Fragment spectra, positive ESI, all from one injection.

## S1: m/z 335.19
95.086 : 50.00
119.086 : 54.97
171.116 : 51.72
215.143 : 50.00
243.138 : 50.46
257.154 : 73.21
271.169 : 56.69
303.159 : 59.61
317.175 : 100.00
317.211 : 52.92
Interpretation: Probably not a sample metabolite as such: calcium adduct ion, CaC18H31O3+. Eluted at 8.5 min.

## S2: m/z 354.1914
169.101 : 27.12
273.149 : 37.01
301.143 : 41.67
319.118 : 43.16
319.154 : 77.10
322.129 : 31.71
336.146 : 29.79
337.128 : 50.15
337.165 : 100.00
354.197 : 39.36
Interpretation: No formula scored well. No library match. Eluted at 5.4 min.

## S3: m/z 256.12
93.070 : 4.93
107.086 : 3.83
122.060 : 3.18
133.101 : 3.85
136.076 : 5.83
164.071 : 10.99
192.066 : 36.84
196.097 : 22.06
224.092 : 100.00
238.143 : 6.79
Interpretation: Probably not a sample metabolite as such: calcium adduct ion, CaC9H23NO3Na+. Eluted at 4.7 min.

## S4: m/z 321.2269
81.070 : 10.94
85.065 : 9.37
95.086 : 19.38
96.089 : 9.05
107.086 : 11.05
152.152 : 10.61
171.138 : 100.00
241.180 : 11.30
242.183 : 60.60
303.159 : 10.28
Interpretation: Low-mass fragments fit 171.138 C10H19O2+, 107.086 C8H11+, 95.086 C7H11+, 85.065 C5H9O+, 81.070 C6H9+. No formula scored well. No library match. Eluted at 8.8 min.

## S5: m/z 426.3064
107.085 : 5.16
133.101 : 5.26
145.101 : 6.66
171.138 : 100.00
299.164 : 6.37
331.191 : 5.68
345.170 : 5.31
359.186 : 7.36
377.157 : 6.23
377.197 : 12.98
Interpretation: Low-mass fragments fit 171.138 C10H19O2+, 145.101 C11H13+, 133.101 C10H13+, 107.085 C8H11+. No formula scored well. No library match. Eluted at 9.2 min.

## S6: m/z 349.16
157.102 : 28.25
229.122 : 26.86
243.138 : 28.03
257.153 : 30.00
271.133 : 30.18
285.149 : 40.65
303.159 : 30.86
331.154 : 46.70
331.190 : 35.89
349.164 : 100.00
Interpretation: Probably not a sample metabolite as such: calcium adduct ion, CaC14H31NO4S+. Eluted at 7.1 min.

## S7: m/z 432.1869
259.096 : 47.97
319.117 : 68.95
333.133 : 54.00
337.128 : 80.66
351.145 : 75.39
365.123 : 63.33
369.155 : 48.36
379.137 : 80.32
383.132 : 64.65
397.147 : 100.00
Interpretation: No formula scored well. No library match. Eluted at 5.4 min.

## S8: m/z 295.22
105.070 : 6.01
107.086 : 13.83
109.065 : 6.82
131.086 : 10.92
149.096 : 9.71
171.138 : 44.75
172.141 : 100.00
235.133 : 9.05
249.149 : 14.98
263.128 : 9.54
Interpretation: Low-mass fragments fit 107.086 C8H11+, 105.070 C8H9+. No formula scored well. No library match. Eluted at 9.0 min.

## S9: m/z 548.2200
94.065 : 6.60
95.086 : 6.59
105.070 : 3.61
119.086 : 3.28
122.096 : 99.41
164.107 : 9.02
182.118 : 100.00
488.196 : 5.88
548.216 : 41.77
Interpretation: Low-mass fragments fit 164.107 C10H14NO+, 122.096 C8H12N+, 95.086 C7H11+, 94.065 C6H8N+. No formula scored well. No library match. Eluted at 7.8 min.

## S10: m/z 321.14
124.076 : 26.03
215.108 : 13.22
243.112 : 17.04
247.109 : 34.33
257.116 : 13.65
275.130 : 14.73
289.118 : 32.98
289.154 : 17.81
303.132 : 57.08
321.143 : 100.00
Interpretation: Likely metal adduct ion. Eluted at 4.8 min.

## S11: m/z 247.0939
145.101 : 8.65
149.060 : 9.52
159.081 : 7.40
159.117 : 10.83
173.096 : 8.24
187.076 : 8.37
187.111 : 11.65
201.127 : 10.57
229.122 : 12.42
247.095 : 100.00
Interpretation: Low-mass fragments fit 145.101 C11H13+. No formula scored well. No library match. Eluted at 7.5 min.

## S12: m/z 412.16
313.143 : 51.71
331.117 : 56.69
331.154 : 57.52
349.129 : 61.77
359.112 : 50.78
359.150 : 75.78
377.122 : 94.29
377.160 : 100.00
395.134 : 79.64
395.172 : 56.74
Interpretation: No formula scored well. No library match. Eluted at 4.6 min.

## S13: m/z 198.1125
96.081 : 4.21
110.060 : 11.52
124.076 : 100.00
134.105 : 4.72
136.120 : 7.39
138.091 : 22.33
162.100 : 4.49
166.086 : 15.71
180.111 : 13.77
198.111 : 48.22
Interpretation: Low-mass fragments fit 138.091 C8H12NO+, 124.076 C7H10NO+, 110.060 C6H8NO+. No formula scored well. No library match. Eluted at 4.9 min.

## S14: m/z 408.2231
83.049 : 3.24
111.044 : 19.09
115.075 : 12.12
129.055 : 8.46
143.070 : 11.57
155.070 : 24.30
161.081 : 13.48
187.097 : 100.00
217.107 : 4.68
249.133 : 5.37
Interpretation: Low-mass fragments fit 161.081 C7H13O4+, 155.070 C8H11O3+, 143.070 C7H11O3+, 129.055 C6H9O3+, 115.075 C6H11O2+, 111.044 C6H7O2+. No formula scored well. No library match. Eluted at 8.5 min.

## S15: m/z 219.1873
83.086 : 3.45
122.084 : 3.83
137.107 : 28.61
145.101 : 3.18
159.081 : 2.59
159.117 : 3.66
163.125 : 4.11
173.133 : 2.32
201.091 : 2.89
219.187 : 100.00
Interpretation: Low-mass fragments fit 173.133 C13H17+, 159.117 C12H15+, 145.101 C11H13+, 137.107 C8H13N2+, 83.086 C6H11+. No formula scored well. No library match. Eluted at 8.2 min.

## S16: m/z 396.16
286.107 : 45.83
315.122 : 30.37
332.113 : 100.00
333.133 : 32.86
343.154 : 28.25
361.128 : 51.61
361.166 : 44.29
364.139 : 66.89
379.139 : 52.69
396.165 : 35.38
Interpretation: Likely metal adduct ion. Eluted at 5.0 min.

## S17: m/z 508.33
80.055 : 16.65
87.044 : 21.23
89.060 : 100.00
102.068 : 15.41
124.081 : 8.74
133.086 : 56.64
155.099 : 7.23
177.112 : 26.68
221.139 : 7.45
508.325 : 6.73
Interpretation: Low-mass fragments fit 133.086 C6H13O3+, 89.060 C4H9O2+, 87.044 C4H7O2+. Commonly read as 133.086 (polyethylene glycol unit), 89.060 (polyethylene glycol unit), though other structures fit. No formula scored well. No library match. Eluted at 6.2 min.

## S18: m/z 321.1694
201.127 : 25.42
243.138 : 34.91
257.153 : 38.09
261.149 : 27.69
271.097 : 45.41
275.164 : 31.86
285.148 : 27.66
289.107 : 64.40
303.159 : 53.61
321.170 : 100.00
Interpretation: No formula scored well. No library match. Eluted at 7.2 min.

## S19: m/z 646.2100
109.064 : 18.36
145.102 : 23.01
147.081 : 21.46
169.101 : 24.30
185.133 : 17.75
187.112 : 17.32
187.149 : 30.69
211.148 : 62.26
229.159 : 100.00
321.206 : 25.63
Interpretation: Low-mass fragments fit 169.101 C13H13+, 145.102 C11H13+. No formula scored well. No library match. Eluted at 8.3 min.

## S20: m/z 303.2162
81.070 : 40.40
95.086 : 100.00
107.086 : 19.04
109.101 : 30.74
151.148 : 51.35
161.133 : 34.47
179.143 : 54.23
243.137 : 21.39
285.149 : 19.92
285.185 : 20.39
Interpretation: Low-mass fragments fit 161.133 C12H17+, 151.148 C11H19+, 109.101 C8H13+, 95.086 C7H11+, 81.070 C6H9+. No formula scored well. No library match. Eluted at 9.2 min.

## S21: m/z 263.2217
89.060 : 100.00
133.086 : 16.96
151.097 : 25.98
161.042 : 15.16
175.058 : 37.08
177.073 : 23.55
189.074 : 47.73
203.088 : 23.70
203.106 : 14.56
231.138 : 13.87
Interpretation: Low-mass fragments fit 151.097 C6H15O4+, 133.086 C6H13O3+, 89.060 C4H9O2+. Commonly read as 133.086 (polyethylene glycol unit), 89.060 (polyethylene glycol unit), though other structures fit. No formula scored well. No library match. Eluted at 9.6 min.

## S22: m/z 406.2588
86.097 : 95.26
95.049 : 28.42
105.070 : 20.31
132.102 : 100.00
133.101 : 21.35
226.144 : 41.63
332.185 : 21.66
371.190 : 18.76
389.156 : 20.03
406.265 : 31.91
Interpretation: Low-mass fragments fit 133.101 C10H13+, 132.102 C6H14NO2+, 105.070 C8H9+, 95.049 C6H7O+, 86.097 C5H12N+. Commonly read as 86.097 (leucine or isoleucine immonium), though other structures fit. No formula scored well. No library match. Eluted at 6.8 min.

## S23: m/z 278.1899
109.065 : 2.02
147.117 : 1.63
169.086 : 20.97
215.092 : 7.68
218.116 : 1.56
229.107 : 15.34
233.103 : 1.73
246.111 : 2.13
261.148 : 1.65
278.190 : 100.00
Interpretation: Low-mass fragments fit 147.117 C11H15+. No formula scored well. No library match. Eluted at 7.9 min.

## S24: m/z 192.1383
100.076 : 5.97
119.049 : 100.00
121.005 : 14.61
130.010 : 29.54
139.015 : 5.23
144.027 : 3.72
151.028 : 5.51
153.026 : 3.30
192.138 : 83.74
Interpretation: Low-mass fragments fit 100.076 C5H10NO+. No formula scored well. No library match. Eluted at 8.9 min.

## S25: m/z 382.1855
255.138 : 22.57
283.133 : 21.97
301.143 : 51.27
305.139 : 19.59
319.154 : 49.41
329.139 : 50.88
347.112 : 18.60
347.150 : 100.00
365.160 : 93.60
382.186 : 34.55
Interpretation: No formula scored well. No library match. Eluted at 5.7 min.

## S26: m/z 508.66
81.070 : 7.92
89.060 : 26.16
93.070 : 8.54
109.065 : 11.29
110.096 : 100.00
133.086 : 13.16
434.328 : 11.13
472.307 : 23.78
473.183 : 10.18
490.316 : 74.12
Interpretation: Low-mass fragments fit 133.086 C6H13O3+, 110.096 C7H12N+, 109.065 C7H9O+, 93.070 C7H9+, 89.060 C4H9O2+, 81.070 C6H9+. Commonly read as 89.060 (polyethylene glycol unit), though other structures fit. No formula scored well. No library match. Eluted at 6.3 min.

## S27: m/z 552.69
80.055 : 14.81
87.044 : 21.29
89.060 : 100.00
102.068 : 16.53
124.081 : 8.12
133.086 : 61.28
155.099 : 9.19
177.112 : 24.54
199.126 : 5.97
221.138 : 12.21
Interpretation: Low-mass fragments fit 133.086 C6H13O3+, 89.060 C4H9O2+, 87.044 C4H7O2+. Commonly read as 133.086 (polyethylene glycol unit), 89.060 (polyethylene glycol unit), though other structures fit. No formula scored well. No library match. Eluted at 6.4 min.

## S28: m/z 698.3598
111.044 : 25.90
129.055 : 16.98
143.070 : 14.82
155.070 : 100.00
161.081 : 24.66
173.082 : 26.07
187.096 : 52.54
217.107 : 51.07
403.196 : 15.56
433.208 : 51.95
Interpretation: Low-mass fragments fit 155.070 C8H11O3+, 143.070 C7H11O3+, 129.055 C6H9O3+, 111.044 C6H7O2+. No formula scored well. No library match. Eluted at 8.6 min.

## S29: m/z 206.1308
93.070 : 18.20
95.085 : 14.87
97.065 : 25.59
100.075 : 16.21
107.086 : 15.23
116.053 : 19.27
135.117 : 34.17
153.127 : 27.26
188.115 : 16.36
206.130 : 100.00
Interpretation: Low-mass fragments fit 153.127 C10H17O+, 135.117 C10H15+, 107.086 C8H11+, 100.075 C5H10NO+, 97.065 C6H9O+. No formula scored well. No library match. Eluted at 8.6 min.

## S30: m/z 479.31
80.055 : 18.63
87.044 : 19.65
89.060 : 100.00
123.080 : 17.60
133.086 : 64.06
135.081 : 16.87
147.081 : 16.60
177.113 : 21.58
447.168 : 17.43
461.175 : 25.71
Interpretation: Low-mass fragments fit 135.081 C9H11O+, 133.086 C6H13O3+, 123.080 C8H11O+, 89.060 C4H9O2+, 87.044 C4H7O2+. Commonly read as 133.086 (polyethylene glycol unit), 89.060 (polyethylene glycol unit), though other structures fit. No formula scored well. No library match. Eluted at 6.1 min.

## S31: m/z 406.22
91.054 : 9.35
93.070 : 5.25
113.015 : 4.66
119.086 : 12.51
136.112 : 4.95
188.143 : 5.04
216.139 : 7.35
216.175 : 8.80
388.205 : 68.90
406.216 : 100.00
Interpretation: Low-mass fragments fit 136.112 C9H14N+, 119.086 C9H11+, 93.070 C7H9+, 91.054 C7H7+. No formula scored well. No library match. Eluted at 5.5 min.

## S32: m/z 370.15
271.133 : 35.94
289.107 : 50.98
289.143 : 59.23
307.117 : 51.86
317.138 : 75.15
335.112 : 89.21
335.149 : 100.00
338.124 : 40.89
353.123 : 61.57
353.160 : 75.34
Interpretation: No formula scored well. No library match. Eluted at 4.5 min.

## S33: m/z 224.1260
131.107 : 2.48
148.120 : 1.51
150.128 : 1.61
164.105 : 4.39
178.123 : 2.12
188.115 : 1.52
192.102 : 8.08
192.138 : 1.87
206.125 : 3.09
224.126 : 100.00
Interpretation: Low-mass fragments fit 131.107 C7H15O2+. No formula scored well. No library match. Eluted at 5.6 min.

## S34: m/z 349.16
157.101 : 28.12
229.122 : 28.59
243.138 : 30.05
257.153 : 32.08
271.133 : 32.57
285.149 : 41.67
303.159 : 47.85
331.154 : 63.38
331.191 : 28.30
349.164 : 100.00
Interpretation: Probably not a sample metabolite as such: calcium adduct ion, CaC14H31NO4S+. Eluted at 6.7 min.

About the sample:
Source given for the study: environmental samples
Mass spectrometer: Q Exactive
Preparation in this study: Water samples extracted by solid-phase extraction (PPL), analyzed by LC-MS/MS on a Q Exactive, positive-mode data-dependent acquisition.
Extract: solid-phase extraction (PPL)
Setting: coral reef, Moorea
Material: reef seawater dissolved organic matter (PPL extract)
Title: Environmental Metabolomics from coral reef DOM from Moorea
